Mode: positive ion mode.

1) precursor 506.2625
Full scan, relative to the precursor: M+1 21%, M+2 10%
104.107 Th, 100 <C5H14NO+>; 184.074 Th, 24; 86.097 Th, 17 <C5H12N+>; 447.192 Th, 15 <C19H37KO7P+ loss of C3H9N>; 506.264 Th, 2 <C22H46KNO7P+ (precursor)>; 162.956 Th, 2
Assignment: Tentatively the lipid LPC 14:0 (C22H46NO7P, [M+K]+). This scan alone may not settle the call. Retention 2.3 min. Energy setting: 27.5.

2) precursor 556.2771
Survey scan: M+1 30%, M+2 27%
104.107 Th, 100 <C5H14NO+>; 86.097 Th, 25 <C5H12N+>; 497.207 Th, 19 <C23H39KO7P+ loss of C3H9N>; 162.956 Th, 8 <C2H5KO4P+>; 91.951 Th, 6; 556.275 Th, 3 <C26H48KNO7P+ (precursor)>; 461.811 Th, 3
Assignment: Likely the lipid LPC 18:3 (C26H48NO7P, [M+K]+). Retention 2.2 min. Energy setting: 27.5.

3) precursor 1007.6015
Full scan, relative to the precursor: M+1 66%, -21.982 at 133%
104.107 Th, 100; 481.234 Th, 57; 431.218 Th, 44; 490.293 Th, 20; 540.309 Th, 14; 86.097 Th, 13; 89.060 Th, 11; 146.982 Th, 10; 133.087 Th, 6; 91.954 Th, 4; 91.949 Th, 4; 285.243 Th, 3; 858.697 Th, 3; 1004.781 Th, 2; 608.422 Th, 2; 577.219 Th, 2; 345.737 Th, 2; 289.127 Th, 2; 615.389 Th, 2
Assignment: Low-mass fragments fit 104.107 C5H14NO+, 89.060 C4H9O2+, 86.097 C5H12N+. Commonly read as 104.107 (choline), though other structures fit. Retention 2.3 min. Energy setting: 27.5.

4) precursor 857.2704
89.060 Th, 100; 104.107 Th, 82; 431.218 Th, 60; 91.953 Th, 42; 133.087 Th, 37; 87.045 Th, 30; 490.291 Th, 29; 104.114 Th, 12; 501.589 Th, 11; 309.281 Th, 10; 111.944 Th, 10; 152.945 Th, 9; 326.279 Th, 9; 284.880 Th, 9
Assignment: Low-mass fragments fit 104.107 C5H14NO+, 89.060 C4H9O2+, 87.045 C4H7O2+. Commonly read as 104.107 (choline), 89.060 (polyethylene glycol unit), though other structures fit. The spectrum may be mixed. Retention 2.3 min. Energy setting: 27.5.

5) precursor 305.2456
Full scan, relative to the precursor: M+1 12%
305.248 Th, 100 <C20H33O2+ (precursor)>; 235.170 Th, 43 <C15H23O2+ loss of C5H10>; 123.044 Th, 5 <C7H7O2+>; 91.950 Th, 4; 82.866 Th, 1; 253.288 Th, 1; 300.175 Th, 1; 132.942 Th, 1
Assignment: Ion formula probably C20H33O2+. Retention 2.1 min. Energy setting: 27.5.

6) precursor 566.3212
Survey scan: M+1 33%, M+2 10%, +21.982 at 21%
184.074 Th, 100 <C5H15NO4P+>; 104.107 Th, 67 <C5H14NO+>; 86.097 Th, 11 <C5H12N+>; 566.327 Th, 4 <C30H49NO7P+ (precursor)>; 548.315 Th, 3; 60.081 Th, 3
Assignment: Tentatively the lipid LPC 22:7 (C30H48NO7P, [M+H]+). Retention 2.1 min. Energy setting: 27.5.

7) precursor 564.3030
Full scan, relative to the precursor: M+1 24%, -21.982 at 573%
104.107 Th, 100 <C5H14NO+>; 505.234 Th, 82 <C25H39NaO7P+ loss of C3H9N>; 146.982 Th, 33 <C2H5NaO4P+>; 86.097 Th, 20 <C5H12N+>; 381.242 Th, 9; 91.951 Th, 4; 359.260 Th, 4; 133.087 Th, 3; 89.060 Th, 3; 564.308 Th, 2 <C28H48NNaO7P+ (precursor)>
Assignment: Tentatively the lipid LPC 20:5 (C28H48NO7P, [M+Na]+). Retention 2.2 min. Energy setting: 27.5.

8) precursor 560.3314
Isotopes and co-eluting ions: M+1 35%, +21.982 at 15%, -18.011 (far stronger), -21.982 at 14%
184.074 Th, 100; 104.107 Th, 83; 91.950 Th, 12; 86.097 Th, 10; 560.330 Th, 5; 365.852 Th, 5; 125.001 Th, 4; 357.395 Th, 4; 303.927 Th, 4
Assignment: Low-mass fragments fit 104.107 C5H14NO+, 86.097 C5H12N+. Commonly read as 104.107 (choline), though other structures fit. Retention 2.2 min. Energy setting: 27.5.

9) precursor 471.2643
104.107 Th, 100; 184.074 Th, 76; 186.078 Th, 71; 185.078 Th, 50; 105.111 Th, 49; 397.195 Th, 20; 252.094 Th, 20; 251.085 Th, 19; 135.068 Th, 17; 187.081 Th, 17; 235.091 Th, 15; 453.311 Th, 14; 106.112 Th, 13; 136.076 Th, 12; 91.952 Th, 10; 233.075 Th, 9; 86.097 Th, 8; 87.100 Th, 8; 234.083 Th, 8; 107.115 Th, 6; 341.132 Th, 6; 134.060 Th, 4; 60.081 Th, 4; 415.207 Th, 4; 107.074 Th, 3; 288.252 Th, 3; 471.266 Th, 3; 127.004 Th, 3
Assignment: Low-mass fragments fit 104.107 C5H14NO+, 86.097 C5H12N+. Commonly read as 104.107 (choline), though other structures fit. The spectrum may be mixed. Retention 2.3 min. Energy setting: 27.5.

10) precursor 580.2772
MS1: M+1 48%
104.107 Th, 100 <C5H14NO+>; 91.950 Th, 66; 86.097 Th, 18 <C5H12N+>; 400.391 Th, 18; 113.138 Th, 13; 79.896 Th, 13
Assignment: Tentatively the lipid LPC 20:5 (C28H48NO7P, [M+K]+). This scan alone may not settle the call. Retention 2.3 min. Energy setting: 27.5.

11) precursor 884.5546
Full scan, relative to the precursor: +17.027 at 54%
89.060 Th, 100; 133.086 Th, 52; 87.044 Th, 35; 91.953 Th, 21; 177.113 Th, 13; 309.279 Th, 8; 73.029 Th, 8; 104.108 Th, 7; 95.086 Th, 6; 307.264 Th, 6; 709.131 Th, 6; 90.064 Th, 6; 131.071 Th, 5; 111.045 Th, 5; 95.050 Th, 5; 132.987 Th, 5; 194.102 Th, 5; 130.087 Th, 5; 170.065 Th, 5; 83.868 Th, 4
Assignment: Low-mass fragments fit 104.108 C5H14NO+, 95.086 C7H11+, 89.060 C4H9O2+, 87.044 C4H7O2+, 73.029 C3H5O2+. Commonly read as 89.060 (polyethylene glycol unit), though other structures fit. Retention 2.3 min. Energy setting: 27.5.

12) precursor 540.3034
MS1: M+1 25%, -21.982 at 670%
104.107 Th, 100 <C5H14NO+>; 481.234 Th, 99 <C23H39NaO7P+ loss of C3H9N>; 146.982 Th, 42 <C2H5NaO4P+>; 86.097 Th, 23 <C5H12N+>; 335.259 Th, 9; 357.241 Th, 6; 540.307 Th, 5 <C26H48NNaO7P+ (precursor)>; 437.209 Th, 3
Assignment: Ion C26H48NNaO7P+, likely [M+Na]+ of C26H48NO7P; structure open. Retention 2.2 min. Energy setting: 27.5.

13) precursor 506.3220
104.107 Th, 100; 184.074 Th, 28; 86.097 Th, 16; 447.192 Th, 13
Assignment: Tentative formulas, best first: C25H49NO7P+ (score 0.56, explains 78%); C32H44NO4+ (score 0.18, explains 78%); C23H50NNaO7P+ (score 0.17, explains 82%). If right, neutral C25H48NO7P, [M+H]+. If C25H49NO7P+: peaks explained: 184.074 C5H15NO4P+, 104.107 C5H14NO+, 86.097 C5H12N+. The spectrum may be mixed. Retention 2.3 min. Energy setting: 27.5.

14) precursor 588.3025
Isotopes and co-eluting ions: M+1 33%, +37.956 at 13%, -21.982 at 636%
104.107 Th, 100 <C5H14NO+>; 529.237 Th, 61 <C27H39NaO7P+ loss of C3H9N>; 91.953 Th, 28; 146.983 Th, 26 <C2H5NaO4P+>; 508.966 Th, 12; 405.241 Th, 11; 466.916 Th, 10; 86.097 Th, 8 <C5H12N+>; 113.010 Th, 7; 177.081 Th, 7; 75.884 Th, 7; 86.050 Th, 6
Assignment: Tentatively the lipid LPC 22:7 (C30H48NO7P, [M+Na]+). Retention 2.2 min. Energy setting: 27.5.

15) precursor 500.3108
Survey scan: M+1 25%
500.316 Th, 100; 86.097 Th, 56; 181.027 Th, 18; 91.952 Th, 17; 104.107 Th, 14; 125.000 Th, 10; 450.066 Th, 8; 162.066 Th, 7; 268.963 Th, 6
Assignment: Low-mass fragments fit 104.107 C5H14NO+, 86.097 C5H12N+. Commonly read as 104.107 (choline), 86.097 (leucine or isoleucine immonium), though other structures fit. Retention 2.3 min. Energy setting: 27.5.

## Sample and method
Organism: Mus musculus
Acquired on: Thermo Q Exactive Orbitrap
Study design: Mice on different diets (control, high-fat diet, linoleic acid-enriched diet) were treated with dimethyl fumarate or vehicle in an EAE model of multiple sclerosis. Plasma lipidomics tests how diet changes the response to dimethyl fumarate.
Material: blood plasma
Treatment: dimethyl fumarate
Medium: linoleic acid-enriched diet
This injection: diet: LA; chromatography: Reversed phase; Thermo Acclaim C30 (150 x 2.1mm,3um)
Data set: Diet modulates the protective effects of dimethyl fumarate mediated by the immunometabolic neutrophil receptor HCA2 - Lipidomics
